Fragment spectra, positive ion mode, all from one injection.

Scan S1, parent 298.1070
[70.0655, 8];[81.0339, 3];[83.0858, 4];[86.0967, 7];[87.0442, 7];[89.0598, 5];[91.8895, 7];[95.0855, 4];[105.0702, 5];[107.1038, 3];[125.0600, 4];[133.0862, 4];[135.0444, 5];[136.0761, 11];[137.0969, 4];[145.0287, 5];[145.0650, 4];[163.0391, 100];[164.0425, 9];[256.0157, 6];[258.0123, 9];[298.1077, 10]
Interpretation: Formula candidates: C17H16NO4+ (score 0.36, explains 77%). Low-mass fragments fit 136.0761 C8H10NO+, 105.0702 C8H9+, 87.0442 C4H7O2+, 86.0967 C5H12N+, 70.0655 C4H8N+. Elutes at 157 s.

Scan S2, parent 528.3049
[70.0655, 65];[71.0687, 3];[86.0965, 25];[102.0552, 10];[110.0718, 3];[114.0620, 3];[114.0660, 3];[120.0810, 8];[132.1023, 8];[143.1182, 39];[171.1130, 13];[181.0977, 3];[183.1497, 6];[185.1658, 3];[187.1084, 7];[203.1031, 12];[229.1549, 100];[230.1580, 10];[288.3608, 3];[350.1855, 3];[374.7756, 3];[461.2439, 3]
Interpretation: Ion formula probably C24H42N5O8+. This spectrum alone may not be enough to confirm it. Confidence 0.60. Elutes at 160 s.
Peaks:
- 70.0655: C4H8N+
- 86.0965: C5H12N+
- 102.0552: C4H8NO2+
- 120.0810: C8H10N+
- 132.1023: C6H14NO2+
- 143.1182: C7H15N2O+
- 171.1130: C8H15N2O2+
- 183.1497: C10H19N2O+
- 187.1084: C8H15N2O3+
- 203.1031: C8H15N2O4+
- 229.1549: C11H21N2O3+

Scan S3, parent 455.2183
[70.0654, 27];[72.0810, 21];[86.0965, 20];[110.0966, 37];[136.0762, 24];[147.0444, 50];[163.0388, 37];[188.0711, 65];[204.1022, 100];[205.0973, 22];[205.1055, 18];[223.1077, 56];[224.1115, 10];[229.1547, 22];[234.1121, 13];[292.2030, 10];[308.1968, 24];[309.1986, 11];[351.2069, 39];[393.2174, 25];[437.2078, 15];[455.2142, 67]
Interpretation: Losses from the precursor: H2O to 437.2078. Low-mass fragments fit 136.0762 C8H10NO+, 110.0966 C7H12N+, 86.0965 C5H12N+, 72.0810 C4H10N+, 70.0654 C4H8N+. Possible markers: 136.0762 (tyrosine immonium), 86.0965 (leucine or isoleucine immonium), 70.0654 (proline immonium). Elutes at 162 s.

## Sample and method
Source: Homo sapiens
Mass spectrometer: Q Exactive
Preparation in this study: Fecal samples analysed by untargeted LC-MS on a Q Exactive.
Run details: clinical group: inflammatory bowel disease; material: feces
Title: IBD Stool Samples Metabolomics
